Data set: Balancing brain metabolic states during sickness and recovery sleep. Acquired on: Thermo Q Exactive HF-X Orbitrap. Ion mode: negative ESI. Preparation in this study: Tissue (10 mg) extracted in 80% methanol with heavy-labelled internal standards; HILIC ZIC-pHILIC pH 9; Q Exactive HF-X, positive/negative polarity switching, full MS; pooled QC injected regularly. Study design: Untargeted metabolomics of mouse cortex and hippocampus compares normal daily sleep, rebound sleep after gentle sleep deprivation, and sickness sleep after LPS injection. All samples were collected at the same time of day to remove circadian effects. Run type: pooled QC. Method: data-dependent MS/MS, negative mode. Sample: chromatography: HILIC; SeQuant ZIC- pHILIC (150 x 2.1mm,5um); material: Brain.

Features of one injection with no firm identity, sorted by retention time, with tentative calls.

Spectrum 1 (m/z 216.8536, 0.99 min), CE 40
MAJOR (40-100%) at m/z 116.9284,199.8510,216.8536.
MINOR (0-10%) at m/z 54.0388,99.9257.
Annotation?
Reads as inorganic or metal-containing ion. Confidence 0.80.

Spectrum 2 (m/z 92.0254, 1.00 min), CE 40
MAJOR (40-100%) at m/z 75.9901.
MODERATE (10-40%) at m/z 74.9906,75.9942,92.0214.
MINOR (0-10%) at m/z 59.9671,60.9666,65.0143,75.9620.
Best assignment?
The ion is C4H2N3-. May be an in-source fragment. Some main peaks are unassigned, so the spectrum may be mixed. The spectrum may be mixed.

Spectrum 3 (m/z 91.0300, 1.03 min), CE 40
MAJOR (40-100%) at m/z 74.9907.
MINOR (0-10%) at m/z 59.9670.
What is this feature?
Best ion formula, uncertain: C5H3N2-. This ion alone may not settle the call. Some main peaks are unassigned, so the spectrum may be mixed. The spectrum may be mixed.

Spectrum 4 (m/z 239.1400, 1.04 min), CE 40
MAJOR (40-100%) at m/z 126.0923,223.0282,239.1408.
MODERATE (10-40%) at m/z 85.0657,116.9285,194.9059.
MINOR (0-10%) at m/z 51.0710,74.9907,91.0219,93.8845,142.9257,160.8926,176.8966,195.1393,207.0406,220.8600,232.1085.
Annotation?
Low-mass fragments fit 126.0923 C7H12NO-, 85.0657 C5H9O-. No confident formula. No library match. The spectrum may be mixed.

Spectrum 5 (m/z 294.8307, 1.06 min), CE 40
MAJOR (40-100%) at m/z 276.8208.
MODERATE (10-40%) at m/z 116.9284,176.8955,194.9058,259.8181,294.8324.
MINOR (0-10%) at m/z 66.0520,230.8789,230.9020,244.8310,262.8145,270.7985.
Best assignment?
Reads as inorganic or metal-containing ion. Confidence 0.80.

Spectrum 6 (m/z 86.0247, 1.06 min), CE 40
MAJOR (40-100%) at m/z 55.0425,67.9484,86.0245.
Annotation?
The ion is C3H4NO2-. This ion alone may not settle the call. The spectrum may be mixed.

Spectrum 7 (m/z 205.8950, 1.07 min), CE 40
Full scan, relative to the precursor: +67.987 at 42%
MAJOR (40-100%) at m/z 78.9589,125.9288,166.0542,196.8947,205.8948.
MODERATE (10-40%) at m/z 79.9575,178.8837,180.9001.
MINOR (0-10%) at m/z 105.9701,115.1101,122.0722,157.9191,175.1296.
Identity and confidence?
Reads as inorganic or metal-containing ion. Confidence 0.80.

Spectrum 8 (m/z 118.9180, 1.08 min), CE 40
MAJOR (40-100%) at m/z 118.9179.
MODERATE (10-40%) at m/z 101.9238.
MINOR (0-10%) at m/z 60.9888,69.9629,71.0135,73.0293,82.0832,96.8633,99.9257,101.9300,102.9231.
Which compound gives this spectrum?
Reads as inorganic or metal-containing ion. Confidence 0.80. The spectrum may be mixed.

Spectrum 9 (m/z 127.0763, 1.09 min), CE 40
MAJOR (40-100%) at m/z 127.0766 [precursor].
MODERATE (10-40%) at m/z 50.0212,85.0287 [C4H5O2- (C3H6 lost)].
Identity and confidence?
Likely formula C7H12O2 ([M-H]-, ion C7H11O2-). This scan alone may not settle the call. Confidence 0.92. The spectrum may be mixed.

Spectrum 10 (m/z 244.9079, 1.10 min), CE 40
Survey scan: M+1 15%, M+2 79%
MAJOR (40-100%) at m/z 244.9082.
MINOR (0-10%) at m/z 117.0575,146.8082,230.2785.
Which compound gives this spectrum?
Best ion formula, uncertain: C8Cl3N2O-.

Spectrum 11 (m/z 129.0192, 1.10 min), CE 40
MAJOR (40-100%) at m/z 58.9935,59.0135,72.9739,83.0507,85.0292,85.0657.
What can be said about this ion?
The ion is C5H5O4-. The spectrum may be mixed.

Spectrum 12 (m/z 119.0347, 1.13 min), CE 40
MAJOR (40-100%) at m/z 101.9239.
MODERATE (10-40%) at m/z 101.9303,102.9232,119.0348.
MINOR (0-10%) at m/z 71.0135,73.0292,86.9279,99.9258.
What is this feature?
Reads as inorganic or metal-containing ion. Confidence 0.80. The spectrum may be mixed.

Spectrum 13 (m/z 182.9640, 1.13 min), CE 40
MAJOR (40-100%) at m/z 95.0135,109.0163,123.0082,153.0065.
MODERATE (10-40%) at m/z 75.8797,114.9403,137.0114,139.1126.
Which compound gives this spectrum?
No confident formula. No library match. The spectrum may be mixed.

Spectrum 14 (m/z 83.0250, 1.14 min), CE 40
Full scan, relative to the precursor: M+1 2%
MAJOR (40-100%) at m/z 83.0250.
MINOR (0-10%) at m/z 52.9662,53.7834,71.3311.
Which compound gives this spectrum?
The ion is C3H3N2O-. This scan alone may not settle the call.

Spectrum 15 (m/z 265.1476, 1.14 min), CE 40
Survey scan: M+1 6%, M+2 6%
MAJOR (40-100%) at m/z 96.9600 [HO4S-],265.1473 [precursor].
MINOR (0-10%) at m/z 50.6116,61.8446,182.8173.
What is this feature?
Likely formula C12H26O4S ([M-H]-, ion C12H25O4S-). Class: Organic sulfuric acids and derivatives. This scan alone may not settle the call. Confidence 0.89.
Structure candidates for C12H26O4S [M-H]-, most likely first: 28% Dodecyl sulfate, CCCCCCCCCCCCOS(=O)(=O)O | 5% dodecan-6-yl hydrogen sulfate, CCCCCCC(CCCCC)OS(=O)(=O)O | 4% dodecan-5-yl hydrogen sulfate, CCCCCCCC(CCCC)OS(=O)(=O)O | 4% 7-methylundecyl hydrogen sulfate, CCCCC(C)CCCCCCOS(=O)(=O)O | 3% 2-methylundecyl hydrogen sulfate, CCCCCCCCCC(C)COS(=O)(=O)O | 56% something else

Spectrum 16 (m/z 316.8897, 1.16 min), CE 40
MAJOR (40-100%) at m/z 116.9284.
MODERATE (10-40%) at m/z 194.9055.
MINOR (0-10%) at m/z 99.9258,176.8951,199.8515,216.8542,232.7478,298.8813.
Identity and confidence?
Reads as inorganic or metal-containing ion. Confidence 0.80.
